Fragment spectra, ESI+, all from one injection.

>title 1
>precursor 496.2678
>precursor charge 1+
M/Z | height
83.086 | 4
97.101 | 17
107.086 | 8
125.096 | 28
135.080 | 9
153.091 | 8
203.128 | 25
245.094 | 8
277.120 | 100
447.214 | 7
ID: C23H43ClNO8+; most likely C23H39ClO8 as [M+NH4]+. No structure assigned. Retention 641 s.
Peak assignments: 447.214 = C22H36ClO7+ (loss of CH7NO); 277.120 = C13H22ClO4+; 245.094 = C12H18ClO3+; 203.128 = C10H19O4+; 153.091 = C9H13O2+; 135.080 = C9H11O+; 125.096 = C8H13O+; 107.086 = C8H11+; 97.101 = C7H13+; 83.086 = C6H11+

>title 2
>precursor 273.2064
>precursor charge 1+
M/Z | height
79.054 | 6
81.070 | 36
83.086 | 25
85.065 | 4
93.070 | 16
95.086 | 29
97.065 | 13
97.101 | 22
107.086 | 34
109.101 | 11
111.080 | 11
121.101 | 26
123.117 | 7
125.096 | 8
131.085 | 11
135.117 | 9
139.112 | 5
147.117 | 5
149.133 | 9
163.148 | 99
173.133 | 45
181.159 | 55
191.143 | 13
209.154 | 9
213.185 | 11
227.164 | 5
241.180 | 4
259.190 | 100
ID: C15H29O4+; most likely C15H28O4 as [M+H]+. No structure assigned. Likely class: Fatty Acyls. Retention 641 s.
Peak assignments: 259.190 = C14H27O4+ (loss of CH2); 241.180 = C14H25O3+ (loss of CH4O); 227.164 = C13H23O3+ (loss of C2H6O); 213.185 = C13H25O2+ (loss of C2H4O2); 209.154 = C13H21O2+ (loss of C2H8O2); 191.143 = C13H19O+ (loss of C2H10O3); 181.159 = C12H21O+ (loss of C3H8O3); 173.133 = C13H17+; 163.148 = C12H19+; 149.133 = C11H17+; 147.117 = C11H15+; 139.112 = C9H15O+; 135.117 = C10H15+; 131.085 = C10H11+; 125.096 = C8H13O+; 123.117 = C9H15+; 121.101 = C9H13+; 111.080 = C7H11O+; 109.101 = C8H13+; 107.086 = C8H11+; 97.101 = C7H13+; 97.065 = C6H9O+; 95.086 = C7H11+; 93.070 = C7H9+; 85.065 = C5H9O+; 83.086 = C6H11+; 81.070 = C6H9+; 79.054 = C6H7+
Candidates for C15H28O4 [M+H]+, with the chance of each: Dimethyl brassylate, COC(=O)CCCCCCCCCCCC(=O)OC: 15%; none of these: 85%

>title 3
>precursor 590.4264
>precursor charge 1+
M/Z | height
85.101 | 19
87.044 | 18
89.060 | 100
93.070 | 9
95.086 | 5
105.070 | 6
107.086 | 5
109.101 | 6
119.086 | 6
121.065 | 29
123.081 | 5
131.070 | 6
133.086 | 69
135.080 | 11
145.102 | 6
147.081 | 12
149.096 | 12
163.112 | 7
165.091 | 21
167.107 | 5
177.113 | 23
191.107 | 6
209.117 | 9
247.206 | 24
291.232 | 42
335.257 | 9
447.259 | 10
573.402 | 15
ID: [M+NH4]+ of C31H56O9; a weak lead is CCCCCCCCCc1ccc(OCCOCCOCCOCCOCCOCCOCCOCCO)cc1 or something close to it. Likely class: Phenol ethers. Retention 642 s.
Peak assignments: 447.259 = C22H39O9+; 291.232 = C19H31O2+; 247.206 = C17H27O+; 209.117 = C12H17O3+; 191.107 = C12H15O2+; 167.107 = C10H15O2+; 165.091 = C10H13O2+; 163.112 = C11H15O+; 149.096 = C10H13O+; 147.081 = C10H11O+; 145.102 = C11H13+; 135.080 = C9H11O+; 131.070 = C6H11O3+; 123.081 = C8H11O+; 121.065 = C8H9O+; 119.086 = C9H11+; 109.101 = C8H13+; 107.086 = C8H11+; 105.070 = C8H9+; 95.086 = C7H11+; 93.070 = C7H9+; 87.044 = C4H7O2+; 85.101 = C6H13+
Candidates for C31H56O9 [M+NH4]+, with the chance of each: CCCCCCCCCc1ccc(OCCOCCOCCOCCOCCOCCOCCOCCO)cc1: 30%; CCCCCCC(C)(C)c1ccc(OCCOCCOCCOCCOCCOCCOCCOCCO)cc1: 20%; none of these: 50%

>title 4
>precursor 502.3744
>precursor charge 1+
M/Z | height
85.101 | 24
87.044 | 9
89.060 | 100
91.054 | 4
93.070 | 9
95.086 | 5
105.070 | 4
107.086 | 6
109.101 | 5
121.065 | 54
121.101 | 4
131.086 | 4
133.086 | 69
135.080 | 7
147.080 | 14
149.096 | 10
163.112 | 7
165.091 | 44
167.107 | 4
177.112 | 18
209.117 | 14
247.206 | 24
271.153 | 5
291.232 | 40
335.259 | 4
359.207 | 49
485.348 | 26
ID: [M+NH4]+ of C27H48O7; a weak lead is CCCCCCCCCc1ccc(OCCOCCOCCOCCOCCOCCO)cc1 or something close to it. Likely class: Benzene and substituted derivatives. Retention 643 s.
Peak assignments: 485.348 = C27H49O7+ (loss of NH3); 359.207 = C18H31O7+; 247.206 = C17H27O+; 209.117 = C12H17O3+; 167.107 = C10H15O2+; 165.091 = C10H13O2+; 163.112 = C11H15O+; 149.096 = C10H13O+; 147.080 = C10H11O+; 135.080 = C9H11O+; 131.086 = C10H11+; 121.101 = C9H13+; 121.065 = C8H9O+; 109.101 = C8H13+; 107.086 = C8H11+; 105.070 = C8H9+; 95.086 = C7H11+; 93.070 = C7H9+; 91.054 = C7H7+; 87.044 = C4H7O2+; 85.101 = C6H13+
Candidates for C27H48O7 [M+NH4]+, with the chance of each: CCCCCCC(C)(C)c1ccc(OCCOCCOCCOCCOCCOCCO)cc1: 21%; CCCCCCCCCc1ccc(OCCOCCOCCOCCOCCOCCO)cc1: 14%; none of these: 65%

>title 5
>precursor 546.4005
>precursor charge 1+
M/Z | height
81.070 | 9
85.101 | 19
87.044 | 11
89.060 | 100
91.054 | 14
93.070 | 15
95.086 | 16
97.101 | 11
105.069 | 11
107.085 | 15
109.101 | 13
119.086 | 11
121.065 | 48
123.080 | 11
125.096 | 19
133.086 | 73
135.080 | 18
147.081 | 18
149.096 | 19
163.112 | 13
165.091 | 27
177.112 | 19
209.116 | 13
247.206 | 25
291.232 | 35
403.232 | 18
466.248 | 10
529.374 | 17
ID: [M+NH4]+ of C29H52O8; a weak lead is CCCCCCCCCc1ccc(OCCOCCOCCOCCOCCOCCOCCO)cc1 or something close to it. Retention 643 s.
Peak assignments: 529.374 = C29H53O8+ (loss of NH3); 403.232 = C20H35O8+; 291.232 = C19H31O2+; 247.206 = C17H27O+; 209.116 = C12H17O3+; 165.091 = C10H13O2+; 163.112 = C11H15O+; 149.096 = C10H13O+; 147.081 = C10H11O+; 135.080 = C9H11O+; 125.096 = C8H13O+; 123.080 = C8H11O+; 121.065 = C8H9O+; 119.086 = C9H11+; 109.101 = C8H13+; 107.085 = C8H11+; 105.069 = C8H9+; 97.101 = C7H13+; 95.086 = C7H11+; 93.070 = C7H9+; 91.054 = C7H7+; 87.044 = C4H7O2+; 85.101 = C6H13+; 81.070 = C6H9+
Candidates for C29H52O8 [M+NH4]+, with the chance of each: CCCCCCCCCc1ccc(OCCOCCOCCOCCOCCOCCOCCO)cc1: 23%; CCCCCCC(C)(C)c1ccc(OCCOCCOCCOCCOCCOCCOCCO)cc1: 11%; CCCCCCCCCc1ccccc1OCCOCCOCCOCCOCCOCCOCCO: 5%; CCC(C)CCC(CC)c1ccc(OCCOCCOCCOCCOCCOCCOCCO)cc1: 4%; none of these: 57%

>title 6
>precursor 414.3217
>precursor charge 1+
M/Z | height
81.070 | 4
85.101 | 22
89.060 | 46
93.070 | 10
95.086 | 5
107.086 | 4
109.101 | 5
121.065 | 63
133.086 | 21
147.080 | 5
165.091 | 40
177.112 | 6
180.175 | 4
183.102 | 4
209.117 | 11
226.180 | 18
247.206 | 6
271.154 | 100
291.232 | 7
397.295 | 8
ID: C23H44NO5+; most likely C23H40O5 as [M+NH4]+. No structure assigned. Retention 644 s.
Peak assignments: 397.295 = C23H41O5+ (loss of NH3); 271.154 = C14H23O5+; 226.180 = C13H24NO2+; 209.117 = C12H17O3+; 183.102 = C10H15O3+; 180.175 = C12H22N+; 165.091 = C10H13O2+; 147.080 = C10H11O+; 121.065 = C8H9O+; 109.101 = C8H13+; 107.086 = C8H11+; 95.086 = C7H11+; 93.070 = C7H9+; 85.101 = C6H13+; 81.070 = C6H9+
Candidates for C23H40O5 [M+NH4]+, with the chance of each: CCCCCCC(C)(C)c1ccc(OCCOCCOCCOCCO)cc1: 30%; none of these: 70%

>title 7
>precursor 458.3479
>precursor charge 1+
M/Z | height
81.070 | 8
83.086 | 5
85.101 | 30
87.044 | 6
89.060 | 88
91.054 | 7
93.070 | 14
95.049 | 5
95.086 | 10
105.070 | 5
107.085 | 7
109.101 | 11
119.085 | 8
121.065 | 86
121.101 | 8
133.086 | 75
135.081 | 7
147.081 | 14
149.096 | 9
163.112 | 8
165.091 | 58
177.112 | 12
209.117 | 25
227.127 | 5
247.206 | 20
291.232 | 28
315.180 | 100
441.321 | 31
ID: [M+NH4]+ of C25H44O6; a weak lead is CCCCCCCCCc1ccc(OCCOCCOCCOCCOCCO)cc1 or something close to it. Likely class: Benzene and substituted derivatives. Retention 644 s.
Peak assignments: 441.321 = C25H45O6+ (loss of NH3); 315.180 = C16H27O6+; 247.206 = C17H27O+; 209.117 = C12H17O3+; 165.091 = C10H13O2+; 163.112 = C11H15O+; 149.096 = C10H13O+; 147.081 = C10H11O+; 135.081 = C9H11O+; 121.101 = C9H13+; 121.065 = C8H9O+; 119.085 = C9H11+; 109.101 = C8H13+; 107.085 = C8H11+; 105.070 = C8H9+; 95.086 = C7H11+; 95.049 = C6H7O+; 93.070 = C7H9+; 91.054 = C7H7+; 87.044 = C4H7O2+; 85.101 = C6H13+; 83.086 = C6H11+; 81.070 = C6H9+
Candidates for C25H44O6 [M+NH4]+, with the chance of each: CCCCCCC(C)(C)c1ccc(OCCOCCOCCOCCOCCO)cc1: 28%; CCCCCCCCCc1ccc(OCCOCCOCCOCCOCCO)cc1: 14%; none of these: 58%

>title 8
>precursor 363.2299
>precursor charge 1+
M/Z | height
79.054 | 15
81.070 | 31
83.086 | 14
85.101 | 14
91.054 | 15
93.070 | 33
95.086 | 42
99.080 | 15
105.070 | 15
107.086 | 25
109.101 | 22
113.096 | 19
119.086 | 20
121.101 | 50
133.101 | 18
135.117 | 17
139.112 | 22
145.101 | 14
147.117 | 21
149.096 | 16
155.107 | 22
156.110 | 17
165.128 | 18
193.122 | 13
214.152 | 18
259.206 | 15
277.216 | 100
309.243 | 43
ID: By mass alone: 165.128 C11H17O+, 155.107 C9H15O2+, 149.096 C10H13O+, 147.117 C11H15+, 145.101 C11H13+, 139.112 C9H15O+, 135.117 C10H15+, 133.101 C10H13+, 121.101 C9H13+, 119.086 C9H11+, 113.096 C7H13O+, 109.101 C8H13+, 107.086 C8H11+, 105.070 C8H9+, 99.080 C6H11O+, 95.086 C7H11+, 93.070 C7H9+, 91.054 C7H7+, 85.101 C6H13+, 83.086 C6H11+, 81.070 C6H9+, 79.054 C6H7+. Possible markers: 91.054 (benzyl or tropylium). Formula: undetermined. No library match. Retention 645 s.

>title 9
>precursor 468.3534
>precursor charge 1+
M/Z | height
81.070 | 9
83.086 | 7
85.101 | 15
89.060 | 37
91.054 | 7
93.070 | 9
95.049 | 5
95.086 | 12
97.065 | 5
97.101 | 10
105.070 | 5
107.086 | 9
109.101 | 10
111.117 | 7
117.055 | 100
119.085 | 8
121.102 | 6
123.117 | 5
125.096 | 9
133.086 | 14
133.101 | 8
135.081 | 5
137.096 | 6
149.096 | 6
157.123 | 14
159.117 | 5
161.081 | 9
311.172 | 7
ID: Tentative composition C23H50NO8+. The call may need more than this one scan. Retention 646 s.
Peak assignments: 161.081 = C7H13O4+; 159.117 = C12H15+; 157.123 = C9H17O2+; 149.096 = C10H13O+; 137.096 = C9H13O+; 135.081 = C9H11O+; 133.101 = C10H13+; 133.086 = C6H13O3+; 125.096 = C8H13O+; 123.117 = C9H15+; 121.102 = C9H13+; 119.085 = C9H11+; 117.055 = C5H9O3+; 111.117 = C8H15+; 109.101 = C8H13+; 107.086 = C8H11+; 105.070 = C8H9+; 97.101 = C7H13+; 97.065 = C6H9O+; 95.086 = C7H11+; 95.049 = C6H7O+; 93.070 = C7H9+; 91.054 = C7H7+; 89.060 = C4H9O2+; 85.101 = C6H13+; 83.086 = C6H11+; 81.070 = C6H9+

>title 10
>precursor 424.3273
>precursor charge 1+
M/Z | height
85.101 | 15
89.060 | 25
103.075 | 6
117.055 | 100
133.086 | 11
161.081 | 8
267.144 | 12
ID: [M+NH4]+ of C21H42O7; probably CCCCCCCCCCOCCOCCOCCOCCOCC(=O)OC or a near isomer. Likely class: Carboxylic acids and derivatives. Retention 647 s.
Peak assignments: 267.144 = C11H23O7+; 161.081 = C7H13O4+; 133.086 = C6H13O3+; 117.055 = C5H9O3+; 103.075 = C5H11O2+; 89.060 = C4H9O2+; 85.101 = C6H13+
Candidates for C21H42O7 [M+NH4]+, with the chance of each: CCCCCCCCCCOCCOCCOCCOCCOCC(=O)OC: 72%; none of these: 28%

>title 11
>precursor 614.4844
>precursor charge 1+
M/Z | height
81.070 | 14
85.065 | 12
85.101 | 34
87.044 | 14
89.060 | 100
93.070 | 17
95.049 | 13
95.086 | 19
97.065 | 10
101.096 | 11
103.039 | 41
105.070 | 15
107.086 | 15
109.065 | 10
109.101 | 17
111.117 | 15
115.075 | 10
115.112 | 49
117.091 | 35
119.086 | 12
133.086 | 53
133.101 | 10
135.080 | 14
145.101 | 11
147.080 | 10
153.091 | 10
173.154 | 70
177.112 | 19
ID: C31H68NO10+; most likely C31H64O10 as [M+NH4]+. No structure assigned. Likely class: Organooxygen compounds. This scan alone may not settle the call. Retention 648 s.
Peak assignments: 177.112 = C8H17O4+; 173.154 = C10H21O2+; 153.091 = C9H13O2+; 147.080 = C10H11O+; 145.101 = C11H13+; 135.080 = C9H11O+; 133.101 = C10H13+; 133.086 = C6H13O3+; 119.086 = C9H11+; 117.091 = C6H13O2+; 115.112 = C7H15O+; 115.075 = C6H11O2+; 111.117 = C8H15+; 109.101 = C8H13+; 109.065 = C7H9O+; 107.086 = C8H11+; 105.070 = C8H9+; 103.039 = C4H7O3+; 101.096 = C6H13O+; 97.065 = C6H9O+; 95.086 = C7H11+; 95.049 = C6H7O+; 93.070 = C7H9+; 89.060 = C4H9O2+; 87.044 = C4H7O2+; 85.101 = C6H13+; 85.065 = C5H9O+; 81.070 = C6H9+
Candidates for C31H64O10 [M+NH4]+, with the chance of each: CCCCCCCCCCOCCOCCOCCOCCOCCOCCOCCOCCOCCOC(C)C: 16%; none of these: 84%

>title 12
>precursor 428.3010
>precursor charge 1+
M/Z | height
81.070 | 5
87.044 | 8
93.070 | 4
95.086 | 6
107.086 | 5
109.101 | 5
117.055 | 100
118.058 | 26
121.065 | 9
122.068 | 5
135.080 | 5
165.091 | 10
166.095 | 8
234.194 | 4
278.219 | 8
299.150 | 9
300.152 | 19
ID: Tentative composition C23H42NO6+. Retention 648 s.
Peak assignments: 299.150 = C15H23O6+; 165.091 = C10H13O2+; 135.080 = C9H11O+; 121.065 = C8H9O+; 117.055 = C5H9O3+; 109.101 = C8H13+; 107.086 = C8H11+; 95.086 = C7H11+; 93.070 = C7H9+; 87.044 = C4H7O2+; 81.070 = C6H9+

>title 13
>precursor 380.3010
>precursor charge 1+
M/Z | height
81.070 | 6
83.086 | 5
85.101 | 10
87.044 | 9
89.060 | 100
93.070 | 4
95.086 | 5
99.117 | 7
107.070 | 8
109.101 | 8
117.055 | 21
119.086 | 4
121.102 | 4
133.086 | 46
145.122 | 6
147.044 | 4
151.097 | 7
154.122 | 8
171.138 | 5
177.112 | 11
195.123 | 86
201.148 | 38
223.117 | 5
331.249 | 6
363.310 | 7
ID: C19H42NO6+; most likely C19H38O6 as [M+NH4]+. No structure assigned. Retention 650 s.
Peak assignments: 223.117 = C9H19O6+; 201.148 = C11H21O3+; 195.123 = C8H19O5+; 177.112 = C8H17O4+; 171.138 = C10H19O2+; 154.122 = C9H16NO+; 151.097 = C6H15O4+; 145.122 = C8H17O2+; 133.086 = C6H13O3+; 121.102 = C9H13+; 119.086 = C9H11+; 117.055 = C5H9O3+; 109.101 = C8H13+; 107.070 = C4H11O3+; 99.117 = C7H15+; 95.086 = C7H11+; 93.070 = C7H9+; 89.060 = C4H9O2+; 87.044 = C4H7O2+; 85.101 = C6H13+; 83.086 = C6H11+; 81.070 = C6H9+

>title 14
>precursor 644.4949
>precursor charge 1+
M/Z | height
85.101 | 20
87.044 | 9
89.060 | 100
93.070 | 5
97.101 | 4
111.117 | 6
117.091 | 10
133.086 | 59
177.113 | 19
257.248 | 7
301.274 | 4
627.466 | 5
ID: [M+NH4]+ of C32H66O11; a weak lead is CCCCCCCCCCCCOCCOCCOCCOCCOCCOCCOCCOCCOCCOCCO or something close to it. Retention 652 s.
Peak assignments: 301.274 = C18H37O3+; 257.248 = C16H33O2+; 177.113 = C8H17O4+; 133.086 = C6H13O3+; 117.091 = C6H13O2+; 111.117 = C8H15+; 97.101 = C7H13+; 93.070 = C7H9+; 89.060 = C4H9O2+; 87.044 = C4H7O2+; 85.101 = C6H13+
Candidates for C32H66O11 [M+NH4]+, with the chance of each: CCCCCCCCCCCCOCCOCCOCCOCCOCCOCCOCCOCCOCCOCCO: 65%; CC(C)CC(C)CC(CC(C)C)OCCOCCOCCOCCOCCOCCOCCOCCOCCOCCO: 3%; none of these: 32%

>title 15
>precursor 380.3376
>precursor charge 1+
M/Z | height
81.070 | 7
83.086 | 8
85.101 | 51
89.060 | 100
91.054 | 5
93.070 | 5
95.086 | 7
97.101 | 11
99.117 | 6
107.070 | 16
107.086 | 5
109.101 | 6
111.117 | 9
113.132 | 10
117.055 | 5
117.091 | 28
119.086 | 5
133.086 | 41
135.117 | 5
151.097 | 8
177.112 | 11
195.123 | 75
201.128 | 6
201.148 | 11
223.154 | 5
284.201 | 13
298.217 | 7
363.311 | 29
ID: [M+NH4]+ of C20H42O5; probably 3,6,9,12-Tetraoxatetracosan-1-ol, CCCCCCCCCCCCOCCOCCOCCOCCO or a near isomer. Likely class: Organooxygen compounds. Retention 652 s.
Peak assignments: 363.311 = C20H43O5+ (loss of NH3); 223.154 = C10H23O5+; 201.148 = C11H21O3+; 195.123 = C8H19O5+; 151.097 = C6H15O4+; 135.117 = C10H15+; 119.086 = C9H11+; 117.091 = C6H13O2+; 117.055 = C5H9O3+; 113.132 = C8H17+; 111.117 = C8H15+; 109.101 = C8H13+; 107.086 = C8H11+; 107.070 = C4H11O3+; 99.117 = C7H15+; 97.101 = C7H13+; 95.086 = C7H11+; 93.070 = C7H9+; 91.054 = C7H7+; 85.101 = C6H13+; 83.086 = C6H11+; 81.070 = C6H9+
Candidates for C20H42O5 [M+NH4]+, with the chance of each: 3,6,9,12-Tetraoxatetracosan-1-ol, CCCCCCCCCCCCOCCOCCOCCOCCO: 79%; 2-[2-[2-[2-(3-methylundecoxy)ethoxy]ethoxy]ethoxy]ethanol, CCCCCCCCC(C)CCOCCOCCOCCOCCO: 6%; none of these: 15%

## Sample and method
Source given for the study: environmental samples
Acquired on: Q Exactive
Preparation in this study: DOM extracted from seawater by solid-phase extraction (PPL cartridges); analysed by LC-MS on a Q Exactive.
Extract: solid-phase extraction (PPL)
Material: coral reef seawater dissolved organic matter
Setting: coral reef
Method: Q Exactive LC-MS
Project: DOM - Curacao Coral Reef
